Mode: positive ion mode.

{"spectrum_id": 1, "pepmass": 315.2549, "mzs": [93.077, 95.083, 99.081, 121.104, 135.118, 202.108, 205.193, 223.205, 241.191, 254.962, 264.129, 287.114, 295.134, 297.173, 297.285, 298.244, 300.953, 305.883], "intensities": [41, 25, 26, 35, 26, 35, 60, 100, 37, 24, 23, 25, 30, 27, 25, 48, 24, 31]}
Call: The ion is C18H35O4+. A better scan would help confirm this. Much of the strong signal is not assigned to this ion. Elutes at 6.5 min.

{"spectrum_id": 2, "pepmass": 428.3754, "mzs": [101.059, 108.090, 179.141, 242.915, 291.103, 292.903, 298.275, 309.279, 309.360, 310.284, 311.280, 348.841, 369.160, 376.872, 387.177, 407.990, 426.225, 428.372], "intensities": [2, 3, 3, 3, 3, 3, 3, 89, 3, 19, 7, 3, 4, 3, 3, 3, 3, 100], "assignment": ["", "", "", "", "", "", "", "C20H37O2+ (loss of C5H13NO2)", "", "", "", "", "", "", "", "", "", "C25H50NO4+ (precursor)"]}
Call: Ion C25H50NO4+, likely [M]+ of C25H50NO4; structure open. Estimated probability 0.79. Elutes at 6.2 min.
Chance of each structure for C25H50NO4 [M]+: CCCCCCCCC=CCCCCCCCC(=O)OCC[N+](C)(CCO)CCO, p=0.38 | other, p=0.62

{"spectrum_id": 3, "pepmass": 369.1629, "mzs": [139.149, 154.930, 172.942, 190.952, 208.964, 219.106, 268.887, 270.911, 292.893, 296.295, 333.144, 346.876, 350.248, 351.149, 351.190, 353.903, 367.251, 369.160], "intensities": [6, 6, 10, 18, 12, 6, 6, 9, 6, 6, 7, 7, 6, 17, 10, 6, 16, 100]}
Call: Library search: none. No formula scored well. Neutral losses: 2 H2O to 333.144. Fragments with one fitting formula: 139.149 C10H19+. Elutes at 6.2 min.

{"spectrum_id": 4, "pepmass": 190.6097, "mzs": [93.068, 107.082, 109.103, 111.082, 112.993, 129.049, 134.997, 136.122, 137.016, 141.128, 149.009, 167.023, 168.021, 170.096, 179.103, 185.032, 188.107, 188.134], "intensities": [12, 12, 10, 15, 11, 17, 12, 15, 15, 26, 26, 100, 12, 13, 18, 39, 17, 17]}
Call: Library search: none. No formula scored well. Elutes at 6.0 min.

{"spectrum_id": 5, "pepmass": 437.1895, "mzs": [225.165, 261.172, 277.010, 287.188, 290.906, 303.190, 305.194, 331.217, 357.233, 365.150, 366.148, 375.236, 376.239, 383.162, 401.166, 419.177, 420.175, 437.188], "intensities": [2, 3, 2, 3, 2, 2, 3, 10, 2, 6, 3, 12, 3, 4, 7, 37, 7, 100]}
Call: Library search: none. No formula scored well. Neutral losses: H2O to 419.177, 2 H2O to 401.166. Elutes at 6.1 min.

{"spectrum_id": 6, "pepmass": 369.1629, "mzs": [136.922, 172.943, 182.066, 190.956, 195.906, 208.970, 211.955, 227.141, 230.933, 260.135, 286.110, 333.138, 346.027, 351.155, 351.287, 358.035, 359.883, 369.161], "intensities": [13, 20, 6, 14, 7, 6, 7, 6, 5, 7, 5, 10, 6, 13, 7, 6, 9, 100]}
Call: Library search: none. No formula scored well. Neutral losses: H2O to 351.155. Elutes at 6.2 min.

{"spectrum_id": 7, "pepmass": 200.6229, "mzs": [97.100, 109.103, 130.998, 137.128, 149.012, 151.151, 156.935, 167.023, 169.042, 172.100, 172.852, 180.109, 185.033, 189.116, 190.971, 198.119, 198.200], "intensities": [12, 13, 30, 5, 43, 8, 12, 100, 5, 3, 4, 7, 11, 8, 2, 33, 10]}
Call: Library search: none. No formula scored well. Elutes at 6.4 min.

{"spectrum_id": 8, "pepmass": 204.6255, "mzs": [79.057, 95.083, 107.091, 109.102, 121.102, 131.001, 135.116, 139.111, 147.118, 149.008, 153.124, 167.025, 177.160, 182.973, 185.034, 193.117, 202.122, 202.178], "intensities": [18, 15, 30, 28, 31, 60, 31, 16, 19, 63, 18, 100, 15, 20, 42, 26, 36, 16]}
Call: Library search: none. No formula scored well. Elutes at 6.6 min.

{"spectrum_id": 9, "pepmass": 315.2539, "mzs": [93.069, 101.093, 109.100, 111.116, 135.117, 139.112, 167.106, 185.080, 205.192, 223.203, 224.212, 241.215, 242.223, 292.062, 297.243, 297.287, 298.253, 315.251], "intensities": [24, 16, 26, 24, 54, 18, 18, 20, 50, 94, 22, 28, 19, 18, 100, 19, 21, 48], "assignment": ["C7H9+", "", "C8H13+", "C8H15+", "C10H15+ (loss of C8H20O4)", "C9H15O+ (loss of C9H20O3)", "C10H15O2+ (loss of C8H20O2)", "", "", "", "", "C15H29O2+ (loss of C3H6O2)", "", "", "C18H33O3+ (loss of H2O)", "", "", "C18H35O4+ (precursor)"]}
Call: Ion C18H35O4+, likely [M+H]+ of C18H34O4; structure open. Likely class: Glycerolipids. Estimated probability 0.88. Elutes at 6.4 min.

{"spectrum_id": 10, "pepmass": 286.2385, "mzs": [104.071, 105.071, 106.076, 165.165, 183.166, 198.900, 212.933, 215.884, 221.073, 243.031, 248.946, 254.908, 268.224, 269.231, 269.931, 275.177, 284.345, 286.236], "intensities": [100, 5, 5, 4, 3, 3, 4, 4, 4, 3, 3, 4, 31, 4, 3, 4, 4, 83], "assignment": ["C4H10NO2+ (loss of C12H22O)", "C8H9+ (loss of C8H23NO3)", "", "", "", "", "", "", "", "", "", "", "C16H30NO2+ (loss of H2O)", "", "", "", "", "C16H32NO3+ (precursor)"]}
Call: Ion C16H32NO3+, likely [M+H]+ of C16H31NO3; structure open. A better scan would help confirm this. Estimated probability 0.71. Elutes at 5.8 min.
Chance of each structure for C16H31NO3 [M+H]+: 3-[dodecanoyl(methyl)amino]propanoic acid, CCCCCCCCCCCC(=O)N(C)CCC(=O)O, p=0.13 | 3-(dodecanoylamino)-2-methylpropanoic acid, CCCCCCCCCCCC(=O)NCC(C)C(=O)O, p=0.08 | other, p=0.79

{"spectrum_id": 11, "pepmass": 304.3011, "mzs": [91.057, 92.055, 120.938, 208.040, 212.237, 213.247, 214.253, 260.116, 269.163, 281.059, 288.156, 294.145, 302.668, 304.299], "intensities": [5, 1, 1, 1, 14, 2, 1, 1, 1, 1, 1, 1, 1, 100], "assignment": ["", "", "", "", "C14H30N+ (loss of C7H8)", "", "C14H32N+ (loss of C7H6)", "", "", "", "", "", "", "C21H38N+ (precursor)"]}
Call: The ion is C21H38N+. Likely class: Benzene and substituted derivatives. A better scan would help confirm this. Estimated probability 0.97. Elutes at 5.7 min.

{"spectrum_id": 12, "pepmass": 329.2700, "mzs": [79.053, 95.091, 103.041, 121.101, 123.119, 125.131, 135.116, 137.131, 149.132, 219.213, 237.222, 237.260, 238.226, 255.231, 256.238, 311.257, 327.380, 329.269], "intensities": [8, 7, 7, 19, 12, 10, 19, 13, 12, 80, 100, 7, 7, 23, 17, 67, 13, 80], "assignment": ["C6H7+", "", "C4H7O3+", "C9H13+", "C9H15+", "C9H17+", "C10H15+ (loss of C9H22O4)", "", "C11H17+ (loss of C8H20O4)", "C16H27+ (loss of C3H10O4)", "C16H29O+ (loss of C3H8O3)", "C17H33+ (loss of C2H4O4)", "", "C16H31O2+ (loss of C3H6O2)", "", "C19H35O3+ (loss of H2O)", "", "C19H37O4+ (precursor)"]}
Call: Probably MG 16:1, C19H36O4, as [M+H]+. Estimated probability 0.74. Elutes at 6.6 min.

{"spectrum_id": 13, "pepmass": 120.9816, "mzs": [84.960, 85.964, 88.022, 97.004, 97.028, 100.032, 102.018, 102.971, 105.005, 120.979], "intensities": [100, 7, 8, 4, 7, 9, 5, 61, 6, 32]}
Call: Reads as calcium adduct ion (CaCH5O4+). A better scan would help confirm this. Estimated probability 0.80. Elutes at 5.7 min.

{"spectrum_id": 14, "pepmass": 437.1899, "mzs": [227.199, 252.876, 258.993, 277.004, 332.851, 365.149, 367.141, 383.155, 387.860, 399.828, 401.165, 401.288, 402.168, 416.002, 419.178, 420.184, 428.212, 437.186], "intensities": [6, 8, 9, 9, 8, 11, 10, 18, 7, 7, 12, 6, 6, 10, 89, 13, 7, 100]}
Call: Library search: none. Formula candidates: C16H29N4O10+, score 0.09. Neutral losses: H2O to 419.178, 3 H2O to 383.155. Elutes at 6.2 min.

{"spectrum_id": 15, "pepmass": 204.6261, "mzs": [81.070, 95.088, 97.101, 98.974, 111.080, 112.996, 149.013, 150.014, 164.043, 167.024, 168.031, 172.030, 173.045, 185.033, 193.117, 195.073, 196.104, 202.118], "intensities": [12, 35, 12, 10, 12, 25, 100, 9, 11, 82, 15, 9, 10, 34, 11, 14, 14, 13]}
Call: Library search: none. No formula scored well. Elutes at 6.6 min.

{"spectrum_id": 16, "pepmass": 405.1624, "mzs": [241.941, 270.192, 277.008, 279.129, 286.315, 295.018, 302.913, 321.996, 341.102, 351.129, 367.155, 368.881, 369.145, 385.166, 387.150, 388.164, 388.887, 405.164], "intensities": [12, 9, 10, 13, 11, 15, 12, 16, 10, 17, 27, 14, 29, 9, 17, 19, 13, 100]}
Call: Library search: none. Formula candidates: C15H25N4O9+, score 0.11. Neutral losses: H2O to 387.150, 3 H2O to 351.129. Elutes at 5.8 min.

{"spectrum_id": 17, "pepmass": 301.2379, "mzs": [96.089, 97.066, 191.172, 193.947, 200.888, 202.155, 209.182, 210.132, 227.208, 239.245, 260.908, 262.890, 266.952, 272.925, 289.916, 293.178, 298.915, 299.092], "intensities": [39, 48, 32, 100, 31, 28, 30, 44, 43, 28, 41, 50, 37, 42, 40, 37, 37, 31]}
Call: Best ion formula, uncertain: C17H33O4+. A better scan would help confirm this. Much of the strong signal is not assigned to this ion. Elutes at 6.1 min.

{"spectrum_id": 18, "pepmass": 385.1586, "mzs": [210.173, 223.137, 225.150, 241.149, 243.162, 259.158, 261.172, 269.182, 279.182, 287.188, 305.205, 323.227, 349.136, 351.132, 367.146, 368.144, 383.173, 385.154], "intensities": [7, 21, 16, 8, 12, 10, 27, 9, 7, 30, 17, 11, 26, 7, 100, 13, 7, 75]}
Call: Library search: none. Formula candidates: C21H25N2O3S+, score 0.50. Top candidate: [M+H]+ of C21H24N2O3S. Assuming C21H25N2O3S+: fragment formulas: 367.146 C21H23N2O2S+, 349.136 C21H21N2OS+, 305.205 C21H25N2+, 225.150 C13H21O3+. Neutral losses: H2O to 367.146, 2 H2O to 349.136, SO3 to 305.205. Elutes at 5.8 min.

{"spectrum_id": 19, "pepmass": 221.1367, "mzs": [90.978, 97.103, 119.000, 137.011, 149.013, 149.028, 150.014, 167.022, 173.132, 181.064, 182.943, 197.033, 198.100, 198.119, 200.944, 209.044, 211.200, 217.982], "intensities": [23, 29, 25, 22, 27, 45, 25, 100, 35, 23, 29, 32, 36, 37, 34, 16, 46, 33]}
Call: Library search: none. No formula scored well. Neutral losses: CH4S to 173.132. Fragments with one fitting formula: 97.103 C7H13+. Elutes at 6.5 min.

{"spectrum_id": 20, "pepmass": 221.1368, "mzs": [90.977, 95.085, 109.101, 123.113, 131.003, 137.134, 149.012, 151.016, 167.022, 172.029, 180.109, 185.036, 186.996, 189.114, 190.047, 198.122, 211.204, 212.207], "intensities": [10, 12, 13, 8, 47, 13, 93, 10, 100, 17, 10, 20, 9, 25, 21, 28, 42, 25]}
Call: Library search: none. No formula scored well. Fragments with one fitting formula: 137.134 C10H17+. Elutes at 6.4 min.

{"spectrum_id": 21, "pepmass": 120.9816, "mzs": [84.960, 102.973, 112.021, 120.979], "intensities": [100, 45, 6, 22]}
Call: Reads as calcium adduct ion (CaCH5O4+). A better scan would help confirm this. Estimated probability 0.80. Elutes at 5.7 min.

{"spectrum_id": 22, "pepmass": 301.2380, "mzs": [95.088, 97.063, 97.104, 121.100, 123.082, 123.112, 158.922, 163.144, 189.161, 191.178, 209.190, 210.195, 227.200, 227.269, 230.924, 278.080, 283.229, 301.234], "intensities": [21, 16, 20, 17, 16, 18, 13, 18, 14, 41, 100, 26, 31, 14, 13, 18, 99, 56], "assignment": ["", "", "", "C9H13+ (loss of C8H20O4)", "C8H11O+ (loss of C9H22O3)", "", "", "", "", "C14H23+ (loss of C3H10O4)", "C14H25O+ (loss of C3H8O3)", "", "C14H27O2+ (loss of C3H6O2)", "", "", "", "C17H31O3+ (loss of H2O)", ""]}
Call: A weak lead: MG 14:1, C17H32O4, [M+H]+. Estimated probability 0.58. Elutes at 6.0 min.

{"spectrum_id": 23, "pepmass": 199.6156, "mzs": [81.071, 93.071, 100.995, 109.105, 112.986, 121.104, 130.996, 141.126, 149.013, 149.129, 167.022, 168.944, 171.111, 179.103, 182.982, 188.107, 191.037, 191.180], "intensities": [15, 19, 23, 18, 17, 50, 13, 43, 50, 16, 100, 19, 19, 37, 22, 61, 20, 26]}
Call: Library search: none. No formula scored well. Elutes at 6.0 min.

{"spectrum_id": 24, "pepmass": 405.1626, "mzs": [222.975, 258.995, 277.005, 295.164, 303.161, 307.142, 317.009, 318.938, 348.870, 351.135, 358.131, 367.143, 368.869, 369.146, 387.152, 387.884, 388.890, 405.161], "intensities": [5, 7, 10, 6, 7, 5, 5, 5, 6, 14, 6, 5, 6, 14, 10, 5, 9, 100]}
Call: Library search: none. No formula scored well. Neutral losses: H2O to 387.152. Elutes at 5.8 min.

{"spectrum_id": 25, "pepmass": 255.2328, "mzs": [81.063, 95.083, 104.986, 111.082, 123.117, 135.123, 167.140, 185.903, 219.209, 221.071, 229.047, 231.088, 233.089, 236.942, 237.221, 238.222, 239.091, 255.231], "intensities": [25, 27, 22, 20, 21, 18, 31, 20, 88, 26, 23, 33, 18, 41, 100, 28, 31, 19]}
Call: Ion C16H31O2+, likely [M+H]+ of C16H30O2; structure open. Much of the strong signal is not assigned to this ion. Elutes at 6.1 min.

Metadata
Organism: Homo sapiens
Instrument: maXis
Material: facial skin swab
Method: C18 reverse phase, ESI positive, maXis
Clinical group: healthy
Extract: ethanol-water 1:1
Title: Shiseido skin samples
